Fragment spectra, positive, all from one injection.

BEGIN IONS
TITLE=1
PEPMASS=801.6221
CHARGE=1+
60.0124 12
68.0102 8
70.0011 11
70.0218 11
163.0662 10
176.0524 11
206.1017 15
230.1075 15
292.1299 8 C14H18N3O4+
326.1300 12 C21H16N3O+
368.1796 86 C17H26N3O6+
369.1814 12
370.1806 13 C25H24NO2+
386.1944 143
387.2041 18
404.2111 10
640.4431 8
740.5441 9
783.5959 69
784.6017 45
785.6334 9
801.6154 999 precursor
END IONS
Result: Ion formula probably C45H81N6O6+. This scan alone may not settle the call. (p = 0.65). RT = 173 s.
Ranked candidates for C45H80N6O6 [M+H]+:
0.32 crambescidin 800, CCC1C=CCCC2(CC3CCC4C(C(=O)OCCCCCCCCCCCCCCCC(=O)N(CCCN)CC(O)CCN)C5(CCCC(C)O5)NC(=N2)N34)O1
0.04 CCC1C=CCCC2(CC3CCC4C(C(=O)OCCCCCCCCCCCCCC(O)CC(=O)N(CCCN)CCCCN)C5(CCCC(C)O5)N=C(N2)N34)O1
0.64 something else

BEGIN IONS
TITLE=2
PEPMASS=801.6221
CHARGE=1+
68.0071 14
70.0219 16
92.9943 10
104.0572 14
186.0765 10
189.0803 14
206.0992 11
230.1140 15 C9H16N3O4+
231.1111 10
233.1346 9 C7H17N6O3+
248.1211 13
262.0255 8
326.1289 9 C21H16N3O+
368.1844 59
369.1900 17
386.1943 79
387.1949 44
404.2050 12
783.5927 115
784.5970 43
785.5987 22
801.6133 999 precursor
END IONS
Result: Ion formula probably C45H81N6O6+. This scan alone may not settle the call. (p = 0.68). RT = 177 s.
Ranked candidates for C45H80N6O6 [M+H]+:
0.32 crambescidin 800, CCC1C=CCCC2(CC3CCC4C(C(=O)OCCCCCCCCCCCCCCCC(=O)N(CCCN)CC(O)CCN)C5(CCCC(C)O5)NC(=N2)N34)O1
0.04 CCC1C=CCCC2(CC3CCC4C(C(=O)OCCCCCCCCCCCCCC(O)CC(=O)N(CCCN)CCCCN)C5(CCCC(C)O5)N=C(N2)N34)O1
0.64 something else

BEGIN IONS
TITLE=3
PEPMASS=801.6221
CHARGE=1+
68.0067 18
70.0205 15
135.0650 8
144.1062 10
149.0503 10
206.0997 37
213.0815 9 C4H13N4O6+
230.1036 8
248.1236 8 C9H18N3O5+
304.2230 17 C14H30N3O4+
325.1958 9
342.1220 10
344.2619 9
350.1752 9 C22H24NO3+
368.1800 67 C17H26N3O6+
386.1938 115
387.1947 27
388.2082 10
783.5952 63
784.5939 55 C45H78N5O6+ (loss of NH3)
785.5953 8
801.6114 999 precursor
END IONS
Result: Ion formula probably C45H81N6O6+. This scan alone may not settle the call. (p = 0.70). RT = 177 s.
Ranked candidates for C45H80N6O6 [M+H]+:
0.32 crambescidin 800, CCC1C=CCCC2(CC3CCC4C(C(=O)OCCCCCCCCCCCCCCCC(=O)N(CCCN)CC(O)CCN)C5(CCCC(C)O5)NC(=N2)N34)O1
0.04 CCC1C=CCCC2(CC3CCC4C(C(=O)OCCCCCCCCCCCCCC(O)CC(=O)N(CCCN)CCCCN)C5(CCCC(C)O5)N=C(N2)N34)O1
0.64 something else

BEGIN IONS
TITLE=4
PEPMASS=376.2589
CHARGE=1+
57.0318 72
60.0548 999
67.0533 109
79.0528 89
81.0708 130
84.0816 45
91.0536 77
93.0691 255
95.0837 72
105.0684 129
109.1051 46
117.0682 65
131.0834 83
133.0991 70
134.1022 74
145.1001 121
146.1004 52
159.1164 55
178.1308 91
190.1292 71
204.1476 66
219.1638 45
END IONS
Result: Fragments with one fitting formula: 81.0708 C6H9+. Candidate ion formulas, none certain: C21H34N3O3+ (73% of fragment height). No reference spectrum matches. RT = 106 s

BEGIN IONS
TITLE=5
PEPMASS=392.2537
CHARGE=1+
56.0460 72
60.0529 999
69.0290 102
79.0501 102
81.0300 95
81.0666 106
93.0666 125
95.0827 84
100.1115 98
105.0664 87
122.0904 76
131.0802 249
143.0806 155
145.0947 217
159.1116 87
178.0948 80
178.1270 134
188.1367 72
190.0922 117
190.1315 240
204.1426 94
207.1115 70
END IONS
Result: Ion formula probably C21H34N3O4+. The call may need more than this one scan. Much of the strong signal is not assigned to this ion. RT = 118 s

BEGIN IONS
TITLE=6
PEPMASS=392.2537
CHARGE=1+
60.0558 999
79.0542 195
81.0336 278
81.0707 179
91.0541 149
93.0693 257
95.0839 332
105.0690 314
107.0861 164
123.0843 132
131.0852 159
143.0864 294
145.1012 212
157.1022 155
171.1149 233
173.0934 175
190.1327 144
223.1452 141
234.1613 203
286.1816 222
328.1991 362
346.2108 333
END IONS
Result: Losses from the precursor: C2H6O to 346.2108. Fragments with one fitting formula: 145.1012 C11H13+, 143.0864 C11H11+, 107.0861 C8H11+, 91.0541 C7H7+, 81.0707 C6H9+, 79.0542 C6H7+. Candidate ion formulas, none certain: C21H34N3O4+ (95% of fragment height). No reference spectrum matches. RT = 113 s

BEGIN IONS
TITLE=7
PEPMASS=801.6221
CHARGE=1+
68.0080 11
69.0084 9 C2HN2O+
133.0193 12
150.0386 13 C4H8NO5+
206.0964 21 C15H12N+
230.1167 14 C14H16NO2+
249.1282 10
282.1386 10 C8H20N5O6+
340.1848 9
342.2061 12 C21H28NO3+
367.0797 7
368.1824 105
369.1950 15
386.1944 219
387.1956 44
482.2819 7
603.4362 13 C35H59N2O6+
663.4851 8
783.5942 66
784.6086 33
785.6022 14
801.6135 999 precursor
END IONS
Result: Ion formula probably C45H81N6O6+. This scan alone may not settle the call. (p = 0.63). RT = 172 s.
Ranked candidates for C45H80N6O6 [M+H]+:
0.27 crambescidin 800, CCC1C=CCCC2(CC3CCC4C(C(=O)OCCCCCCCCCCCCCCCC(=O)N(CCCN)CC(O)CCN)C5(CCCC(C)O5)NC(=N2)N34)O1
0.03 CCC1C=CCCC2(CC3CCC4C(C(=O)OCCCCCCCCCCCCCC(O)CC(=O)N(CCCN)CCCCN)C5(CCCC(C)O5)N=C(N2)N34)O1
0.70 something else

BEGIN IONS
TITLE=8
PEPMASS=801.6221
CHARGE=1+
68.0037 10
95.0409 10
104.0563 10
116.0550 9
139.0265 14
163.0658 13
168.0207 9
188.0526 9
206.0916 13 C10H12N3O2+
230.1108 9
300.1118 8 C19H14N3O+
312.2338 15 C21H30NO+
368.1817 91
369.1932 22
386.1945 117
386.2321 13
387.1945 40
404.2109 18
500.3280 13
783.5975 45
784.5936 39 C45H78N5O6+ (loss of NH3)
801.6140 999 precursor
END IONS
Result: Ion formula probably C45H81N6O6+. This scan alone may not settle the call. (p = 0.68). RT = 176 s.
Ranked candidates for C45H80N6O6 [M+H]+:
0.32 crambescidin 800, CCC1C=CCCC2(CC3CCC4C(C(=O)OCCCCCCCCCCCCCCCC(=O)N(CCCN)CC(O)CCN)C5(CCCC(C)O5)NC(=N2)N34)O1
0.04 CCC1C=CCCC2(CC3CCC4C(C(=O)OCCCCCCCCCCCCCC(O)CC(=O)N(CCCN)CCCCN)C5(CCCC(C)O5)N=C(N2)N34)O1
0.64 something else

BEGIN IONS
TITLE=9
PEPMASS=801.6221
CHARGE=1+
68.0062 214
163.0731 118 C6H7N6+
184.0151 81
188.0891 65
206.0595 65 C14H8NO+
206.1031 209
211.0604 108
231.0720 66 C7H11N4O5+
272.0854 77
282.1346 92
340.1959 67 C15H26N5O4+
368.1818 882
369.1827 81
370.1802 84 C25H24NO2+
386.1945 999
387.1962 258
398.3111 79 C20H40N5O3+
458.2150 54
537.3715 56 C27H49N6O5+
783.5942 960
784.5978 376
785.5925 76 C44H77N6O6+ (loss of CH4)
END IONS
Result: Ion formula probably C45H81N6O6+. This scan alone may not settle the call. (p = 0.69). RT = 178 s.
Ranked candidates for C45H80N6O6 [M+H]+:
0.32 crambescidin 800, CCC1C=CCCC2(CC3CCC4C(C(=O)OCCCCCCCCCCCCCCCC(=O)N(CCCN)CC(O)CCN)C5(CCCC(C)O5)NC(=N2)N34)O1
0.04 CCC1C=CCCC2(CC3CCC4C(C(=O)OCCCCCCCCCCCCCC(O)CC(=O)N(CCCN)CCCCN)C5(CCCC(C)O5)N=C(N2)N34)O1
0.64 something else

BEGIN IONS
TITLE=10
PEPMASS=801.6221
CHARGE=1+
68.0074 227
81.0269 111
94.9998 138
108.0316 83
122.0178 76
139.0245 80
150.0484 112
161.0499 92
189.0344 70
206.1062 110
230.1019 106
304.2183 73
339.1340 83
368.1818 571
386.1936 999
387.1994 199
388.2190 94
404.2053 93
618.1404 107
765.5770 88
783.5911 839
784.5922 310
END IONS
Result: Ion formula probably C45H81N6O6+. This scan alone may not settle the call. (p = 0.71). RT = 180 s.
Ranked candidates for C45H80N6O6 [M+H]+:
0.32 crambescidin 800, CCC1C=CCCC2(CC3CCC4C(C(=O)OCCCCCCCCCCCCCCCC(=O)N(CCCN)CC(O)CCN)C5(CCCC(C)O5)NC(=N2)N34)O1
0.04 CCC1C=CCCC2(CC3CCC4C(C(=O)OCCCCCCCCCCCCCC(O)CC(=O)N(CCCN)CCCCN)C5(CCCC(C)O5)N=C(N2)N34)O1
0.64 something else

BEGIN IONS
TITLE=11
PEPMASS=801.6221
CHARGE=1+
68.0057 8
81.0198 8
163.0708 8 C5H11N2O4+
171.0280 9 C7H7O5+
206.0966 34 C15H12N+
230.1055 27
248.0794 7
248.1196 8
322.1646 7
340.2043 9
342.1919 15
351.1659 7 C16H23N4O5+
368.1782 92
369.1847 15
386.1932 142
387.1925 43
388.1916 7 C25H26NO3+
404.1997 7
783.5938 78
784.5959 48 C45H78N5O6+ (loss of NH3)
785.6156 9
801.6105 999
END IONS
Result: Ion formula probably C45H81N6O6+. This scan alone may not settle the call. (p = 0.69). RT = 177 s.
Ranked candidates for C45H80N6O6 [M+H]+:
0.32 crambescidin 800, CCC1C=CCCC2(CC3CCC4C(C(=O)OCCCCCCCCCCCCCCCC(=O)N(CCCN)CC(O)CCN)C5(CCCC(C)O5)NC(=N2)N34)O1
0.04 CCC1C=CCCC2(CC3CCC4C(C(=O)OCCCCCCCCCCCCCC(O)CC(=O)N(CCCN)CCCCN)C5(CCCC(C)O5)N=C(N2)N34)O1
0.64 something else

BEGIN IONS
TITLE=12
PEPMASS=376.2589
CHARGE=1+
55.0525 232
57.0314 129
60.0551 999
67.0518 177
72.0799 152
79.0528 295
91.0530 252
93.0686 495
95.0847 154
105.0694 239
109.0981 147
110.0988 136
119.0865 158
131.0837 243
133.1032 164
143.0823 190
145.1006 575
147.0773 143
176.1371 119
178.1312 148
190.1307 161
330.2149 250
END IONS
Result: Fragments with one fitting formula: 72.0799 C4H10N+. Candidate ion formulas, none certain: C21H34N3O3+ (74% of fragment height). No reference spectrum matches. RT = 111 s

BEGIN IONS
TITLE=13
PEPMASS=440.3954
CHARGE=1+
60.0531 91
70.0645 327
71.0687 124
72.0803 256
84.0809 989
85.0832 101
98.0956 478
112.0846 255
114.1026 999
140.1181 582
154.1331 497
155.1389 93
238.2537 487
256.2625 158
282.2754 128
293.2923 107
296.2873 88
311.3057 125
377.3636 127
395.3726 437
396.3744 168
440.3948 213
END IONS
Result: Losses from the precursor: CH3NO to 395.3726. Fragments with one fitting formula: 98.0956 C6H12N+, 84.0809 C5H10N+, 72.0803 C4H10N+, 70.0645 C4H8N+. Formula: undetermined. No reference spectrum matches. RT = 102 s

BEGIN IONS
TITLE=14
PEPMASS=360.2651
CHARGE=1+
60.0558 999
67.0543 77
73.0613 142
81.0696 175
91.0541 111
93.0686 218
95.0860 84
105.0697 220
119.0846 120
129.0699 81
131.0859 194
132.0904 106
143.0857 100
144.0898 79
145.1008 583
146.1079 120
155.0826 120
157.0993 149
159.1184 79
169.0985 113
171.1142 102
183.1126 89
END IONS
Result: Fragments with one fitting formula: 143.0857 C11H11+, 131.0859 C10H11+, 129.0699 C10H9+, 105.0697 C8H9+, 95.0860 C7H11+, 91.0541 C7H7+, 67.0543 C5H7+. Formula: undetermined. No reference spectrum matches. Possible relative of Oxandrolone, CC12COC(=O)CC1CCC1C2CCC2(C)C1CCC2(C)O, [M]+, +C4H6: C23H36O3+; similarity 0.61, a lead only. RT = 102 s

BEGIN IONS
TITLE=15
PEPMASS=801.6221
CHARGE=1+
68.0088 24
162.0601 10
163.0207 9
206.1022 7
230.1071 20
248.1198 6
309.1034 6 C21H13N2O+
316.2149 6 C17H26N5O+
324.1863 16 C11H26N5O6+
342.2043 9
350.1673 6
368.1820 65
369.1805 23
386.1982 124
387.2007 29
404.1945 17
622.4151 8
783.5906 99
784.5367 7
784.5926 49
785.5863 10 C44H77N6O6+ (loss of CH4)
801.6112 999 precursor
END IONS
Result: Ion formula probably C45H81N6O6+. This scan alone may not settle the call. (p = 0.69). RT = 179 s.
Ranked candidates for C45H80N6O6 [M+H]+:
0.32 crambescidin 800, CCC1C=CCCC2(CC3CCC4C(C(=O)OCCCCCCCCCCCCCCCC(=O)N(CCCN)CC(O)CCN)C5(CCCC(C)O5)NC(=N2)N34)O1
0.04 CCC1C=CCCC2(CC3CCC4C(C(=O)OCCCCCCCCCCCCCC(O)CC(=O)N(CCCN)CCCCN)C5(CCCC(C)O5)N=C(N2)N34)O1
0.64 something else

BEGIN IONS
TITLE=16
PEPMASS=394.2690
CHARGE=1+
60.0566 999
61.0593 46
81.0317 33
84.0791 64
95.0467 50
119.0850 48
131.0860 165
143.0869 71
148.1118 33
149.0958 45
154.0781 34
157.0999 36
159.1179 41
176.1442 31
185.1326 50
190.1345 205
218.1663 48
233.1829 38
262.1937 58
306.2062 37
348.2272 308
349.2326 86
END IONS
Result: Losses from the precursor: C2H6O to 348.2272. Fragments with one fitting formula: 131.0860 C10H11+. Candidate ion formulas, none certain: C21H36N3O4+ (89% of fragment height). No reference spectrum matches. RT = 104 s

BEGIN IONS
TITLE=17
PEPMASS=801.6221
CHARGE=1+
68.0057 104
71.0290 72
133.0468 71
145.0783 73
188.0987 94
206.1019 184
230.1098 243
246.0972 71
248.1198 93
249.1370 66 C17H17N2+
268.1848 107
322.1765 87 C16H24N3O4+
368.1832 883
369.1841 357
386.1938 999
387.1979 551
388.1910 73 C25H26NO3+
416.3320 114 C30H42N+
613.3795 82
783.5923 868
784.5947 665 C45H78N5O6+ (loss of NH3)
785.6053 116
END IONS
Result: Ion formula probably C45H81N6O6+. This scan alone may not settle the call. (p = 0.67). RT = 174 s.
Ranked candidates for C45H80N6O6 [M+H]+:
0.32 crambescidin 800, CCC1C=CCCC2(CC3CCC4C(C(=O)OCCCCCCCCCCCCCCCC(=O)N(CCCN)CC(O)CCN)C5(CCCC(C)O5)NC(=N2)N34)O1
0.04 CCC1C=CCCC2(CC3CCC4C(C(=O)OCCCCCCCCCCCCCC(O)CC(=O)N(CCCN)CCCCN)C5(CCCC(C)O5)N=C(N2)N34)O1
0.64 something else

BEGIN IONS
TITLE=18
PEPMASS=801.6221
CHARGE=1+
68.0086 7
81.0240 8
111.0702 8
121.0285 12 C7H5O2+
138.0383 7
164.0632 8
168.0220 11
206.0980 15 C15H12N+
207.0979 12
230.1075 13
248.1151 10 C11H14N5O2+
304.2138 13
368.1852 62
369.1859 9
386.1971 153
387.1957 30
404.2166 9 C21H30N3O5+
783.5901 85
784.5978 45 C45H78N5O6+ (loss of NH3)
785.5986 15
785.6360 9
801.6116 999 precursor
END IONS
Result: Ion formula probably C45H81N6O6+. This scan alone may not settle the call. (p = 0.68). RT = 174 s.
Ranked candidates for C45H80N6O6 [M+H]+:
0.32 crambescidin 800, CCC1C=CCCC2(CC3CCC4C(C(=O)OCCCCCCCCCCCCCCCC(=O)N(CCCN)CC(O)CCN)C5(CCCC(C)O5)NC(=N2)N34)O1
0.04 CCC1C=CCCC2(CC3CCC4C(C(=O)OCCCCCCCCCCCCCC(O)CC(=O)N(CCCN)CCCCN)C5(CCCC(C)O5)N=C(N2)N34)O1
0.64 something else

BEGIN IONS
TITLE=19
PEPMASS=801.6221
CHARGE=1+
68.0096 18
107.0340 16
179.0490 7 C13H7O+
208.0608 8
249.1231 7 C13H17N2O3+
282.1473 8 C18H20NO2+
287.1264 11
360.2039 7
368.1880 57
369.1777 19
370.1880 8
386.1949 141
387.1987 38
388.1918 9 C25H26NO3+
427.1444 8
622.4360 9
640.4432 8
766.5502 8
783.5950 96
784.6066 36
785.6027 8
801.6119 999 precursor
END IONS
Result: Ion formula probably C45H81N6O6+. This scan alone may not settle the call. (p = 0.65). RT = 172 s.
Ranked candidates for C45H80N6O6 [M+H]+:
0.27 crambescidin 800, CCC1C=CCCC2(CC3CCC4C(C(=O)OCCCCCCCCCCCCCCCC(=O)N(CCCN)CC(O)CCN)C5(CCCC(C)O5)NC(=N2)N34)O1
0.03 CCC1C=CCCC2(CC3CCC4C(C(=O)OCCCCCCCCCCCCCC(O)CC(=O)N(CCCN)CCCCN)C5(CCCC(C)O5)N=C(N2)N34)O1
0.70 something else

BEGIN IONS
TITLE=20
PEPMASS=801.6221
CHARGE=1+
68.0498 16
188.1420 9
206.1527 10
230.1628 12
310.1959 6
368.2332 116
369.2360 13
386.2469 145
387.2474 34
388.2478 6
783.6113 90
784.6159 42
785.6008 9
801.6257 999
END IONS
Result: Losses from the precursor: H2O to 783.6113. Fragments with one fitting formula: 68.0498 C4H6N+. Formula: undetermined. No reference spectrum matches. RT = 147 s

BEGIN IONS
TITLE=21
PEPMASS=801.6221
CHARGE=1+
68.0071 13
122.0520 12
163.0559 11
206.0985 15
230.1130 15 C9H16N3O4+
248.0910 8
248.1213 8
342.1989 9
368.1799 59 C17H26N3O6+
369.1833 12
386.1965 124
387.2020 14
388.2057 22 C29H26N+
405.1962 8 C28H25N2O+
646.4745 8 C37H64N3O6+
647.5029 7
766.5857 11 C45H76N5O5+ (loss of H2O + NH3)
783.5907 76
784.5999 31 C45H78N5O6+ (loss of NH3)
785.5758 7
785.6101 8
801.6119 999 precursor
END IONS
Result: Ion formula probably C45H81N6O6+. This scan alone may not settle the call. (p = 0.70). RT = 179 s.
Ranked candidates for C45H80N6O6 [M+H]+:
0.32 crambescidin 800, CCC1C=CCCC2(CC3CCC4C(C(=O)OCCCCCCCCCCCCCCCC(=O)N(CCCN)CC(O)CCN)C5(CCCC(C)O5)NC(=N2)N34)O1
0.04 CCC1C=CCCC2(CC3CCC4C(C(=O)OCCCCCCCCCCCCCC(O)CC(=O)N(CCCN)CCCCN)C5(CCCC(C)O5)N=C(N2)N34)O1
0.64 something else

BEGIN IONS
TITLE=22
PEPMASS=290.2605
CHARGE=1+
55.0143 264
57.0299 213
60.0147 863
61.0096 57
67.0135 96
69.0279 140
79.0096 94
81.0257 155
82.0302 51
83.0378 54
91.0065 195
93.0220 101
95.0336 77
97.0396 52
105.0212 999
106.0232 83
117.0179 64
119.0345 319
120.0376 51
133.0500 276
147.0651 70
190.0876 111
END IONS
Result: Formula: undetermined. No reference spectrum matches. RT = 154 s

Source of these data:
Organism listed for the study: Marine sponges, algae and tunicates
Study design: The study prioritised one sponge extract containing a new alkaloid family.
Preparation in this study: Ethanol extracts partitioned with n-BuOH, analysed by UPLC-QTOF-MS/MS (Agilent 6545); pure compounds run as authentic standards.
Extract: n-BuOH partition of EtOH extract
Material: marine sponge n-BuOH extract
Method: UPLC-QTOF MS/MS, Agilent 6545
Study: Marine Specimens Lab
Accession: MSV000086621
